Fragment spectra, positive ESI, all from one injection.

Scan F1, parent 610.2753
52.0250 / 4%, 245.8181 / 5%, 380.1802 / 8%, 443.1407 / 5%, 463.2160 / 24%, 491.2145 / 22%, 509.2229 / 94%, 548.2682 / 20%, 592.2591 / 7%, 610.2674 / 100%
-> Formula: undetermined. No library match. It comes off at 19.0 min.

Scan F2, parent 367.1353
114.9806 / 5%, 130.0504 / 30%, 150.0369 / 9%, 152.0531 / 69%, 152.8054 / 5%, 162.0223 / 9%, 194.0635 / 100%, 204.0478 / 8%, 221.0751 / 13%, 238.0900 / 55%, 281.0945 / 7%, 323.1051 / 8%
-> Formula: undetermined. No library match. It comes off at 19.2 min.

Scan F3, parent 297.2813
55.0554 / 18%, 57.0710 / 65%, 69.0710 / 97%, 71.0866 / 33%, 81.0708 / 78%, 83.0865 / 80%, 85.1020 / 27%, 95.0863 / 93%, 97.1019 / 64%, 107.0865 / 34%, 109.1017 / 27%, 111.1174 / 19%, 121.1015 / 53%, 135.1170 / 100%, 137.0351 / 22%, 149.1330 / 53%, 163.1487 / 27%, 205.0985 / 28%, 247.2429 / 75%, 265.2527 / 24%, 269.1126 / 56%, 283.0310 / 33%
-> Low-mass fragments fit 111.1174 C8H15+, 97.1019 C7H13+, 95.0863 C7H11+, 85.1020 C6H13+, 83.0865 C6H11+, 81.0708 C6H9+, 71.0866 C5H11+, 69.0710 C5H9+, 57.0710 C4H9+, 55.0554 C4H7+. Formula: undetermined. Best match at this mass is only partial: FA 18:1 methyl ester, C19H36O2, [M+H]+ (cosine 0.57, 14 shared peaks). It comes off at 19.1 min.

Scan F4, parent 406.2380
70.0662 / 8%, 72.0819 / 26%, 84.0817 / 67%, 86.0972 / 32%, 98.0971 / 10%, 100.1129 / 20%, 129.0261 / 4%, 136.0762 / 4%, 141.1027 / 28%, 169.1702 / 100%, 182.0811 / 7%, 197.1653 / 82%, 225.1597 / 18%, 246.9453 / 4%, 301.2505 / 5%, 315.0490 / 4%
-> Low-mass fragments fit 169.1702 C10H21N2+, 100.1129 C6H14N+, 98.0971 C6H12N+, 86.0972 C5H12N+, 84.0817 C5H10N+, 72.0819 C4H10N+, 70.0662 C4H8N+. Formula: undetermined. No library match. It comes off at 18.9 min.

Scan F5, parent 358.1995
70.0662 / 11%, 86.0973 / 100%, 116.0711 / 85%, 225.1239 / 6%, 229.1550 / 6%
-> Low-mass fragments fit 116.0711 C5H10NO2+, 86.0973 C5H12N+, 70.0662 C4H8N+. Formula: undetermined. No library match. It comes off at 19.3 min.

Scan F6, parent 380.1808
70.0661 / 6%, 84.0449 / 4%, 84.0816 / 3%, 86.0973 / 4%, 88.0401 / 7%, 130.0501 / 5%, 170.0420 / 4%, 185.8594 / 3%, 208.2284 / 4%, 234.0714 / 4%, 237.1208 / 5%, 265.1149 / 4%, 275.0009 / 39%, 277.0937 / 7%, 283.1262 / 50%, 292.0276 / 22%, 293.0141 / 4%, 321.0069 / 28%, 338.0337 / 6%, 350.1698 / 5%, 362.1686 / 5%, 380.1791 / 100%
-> Low-mass fragments fit 88.0401 C3H6NO2+, 86.0973 C5H12N+, 84.0816 C5H10N+, 70.0661 C4H8N+. Formula: undetermined. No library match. It comes off at 19.4 min.

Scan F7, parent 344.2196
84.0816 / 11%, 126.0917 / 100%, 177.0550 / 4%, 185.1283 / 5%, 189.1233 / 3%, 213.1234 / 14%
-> Low-mass fragments fit 84.0816 C5H10N+. Formula: undetermined. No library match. It comes off at 19.4 min.

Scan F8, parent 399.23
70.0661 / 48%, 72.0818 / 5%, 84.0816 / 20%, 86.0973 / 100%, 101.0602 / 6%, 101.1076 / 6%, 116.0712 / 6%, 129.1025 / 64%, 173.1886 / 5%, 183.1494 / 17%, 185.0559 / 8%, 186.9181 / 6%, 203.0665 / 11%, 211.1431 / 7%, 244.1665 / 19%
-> Low-mass fragments fit 116.0712 C5H10NO2+, 101.1076 C5H13N2+, 86.0973 C5H12N+, 84.0816 C5H10N+, 70.0661 C4H8N+. Formula: undetermined. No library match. It comes off at 19.2 min.

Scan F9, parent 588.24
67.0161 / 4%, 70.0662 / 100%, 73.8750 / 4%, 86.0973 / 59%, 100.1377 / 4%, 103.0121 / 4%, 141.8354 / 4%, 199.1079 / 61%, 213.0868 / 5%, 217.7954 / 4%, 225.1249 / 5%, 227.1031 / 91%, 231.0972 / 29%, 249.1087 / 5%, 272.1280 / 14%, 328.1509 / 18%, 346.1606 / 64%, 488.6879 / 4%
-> Low-mass fragments fit 86.0973 C5H12N+, 70.0662 C4H8N+. Formula: undetermined. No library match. It comes off at 18.9 min.

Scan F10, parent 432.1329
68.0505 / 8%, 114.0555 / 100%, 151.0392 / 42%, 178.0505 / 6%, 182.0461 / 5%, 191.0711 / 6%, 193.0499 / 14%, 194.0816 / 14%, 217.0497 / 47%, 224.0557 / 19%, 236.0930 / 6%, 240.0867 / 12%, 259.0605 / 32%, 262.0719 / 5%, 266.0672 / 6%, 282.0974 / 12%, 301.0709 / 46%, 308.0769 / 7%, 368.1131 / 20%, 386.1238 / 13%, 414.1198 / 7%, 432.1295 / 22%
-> Low-mass fragments fit 68.0505 C4H6N+. Formula: undetermined. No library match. It comes off at 19.1 min.

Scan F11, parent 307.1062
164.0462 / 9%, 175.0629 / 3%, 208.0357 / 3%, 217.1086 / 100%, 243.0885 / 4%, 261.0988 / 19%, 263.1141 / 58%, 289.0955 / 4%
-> Formula: undetermined. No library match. It comes off at 19.3 min.

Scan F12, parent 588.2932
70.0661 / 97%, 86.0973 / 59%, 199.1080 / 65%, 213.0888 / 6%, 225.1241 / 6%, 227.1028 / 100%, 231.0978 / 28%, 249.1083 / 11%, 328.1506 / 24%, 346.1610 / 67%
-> Low-mass fragments fit 86.0973 C5H12N+, 70.0661 C4H8N+. Formula: undetermined. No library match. It comes off at 19.0 min.

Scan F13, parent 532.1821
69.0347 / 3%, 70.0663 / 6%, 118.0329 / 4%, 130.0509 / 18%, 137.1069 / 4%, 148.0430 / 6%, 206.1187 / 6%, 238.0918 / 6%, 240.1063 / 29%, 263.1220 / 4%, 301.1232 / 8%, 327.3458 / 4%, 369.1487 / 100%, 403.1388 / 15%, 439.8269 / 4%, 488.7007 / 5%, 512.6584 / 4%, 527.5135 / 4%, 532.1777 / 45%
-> Low-mass fragments fit 70.0663 C4H8N+. Formula: undetermined. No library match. It comes off at 19.3 min.

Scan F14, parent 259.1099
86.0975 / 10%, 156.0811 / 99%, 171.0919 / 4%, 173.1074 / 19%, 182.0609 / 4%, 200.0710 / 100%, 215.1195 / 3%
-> Low-mass fragments fit 86.0975 C5H12N+. Formula: undetermined. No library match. It comes off at 19.1 min.

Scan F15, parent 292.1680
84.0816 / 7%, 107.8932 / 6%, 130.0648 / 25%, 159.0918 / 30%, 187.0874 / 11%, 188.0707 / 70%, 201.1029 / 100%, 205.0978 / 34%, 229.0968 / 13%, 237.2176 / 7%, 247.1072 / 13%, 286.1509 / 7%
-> Low-mass fragments fit 84.0816 C5H10N+. Formula: undetermined. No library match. It comes off at 19.1 min.

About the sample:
Organism or sample type: Streptomyces coelicolor
MS platform: Diones UltiMate 3000
Preparation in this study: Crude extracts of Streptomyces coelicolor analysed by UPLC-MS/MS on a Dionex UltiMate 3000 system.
Data set: Streptomyces data August 2019
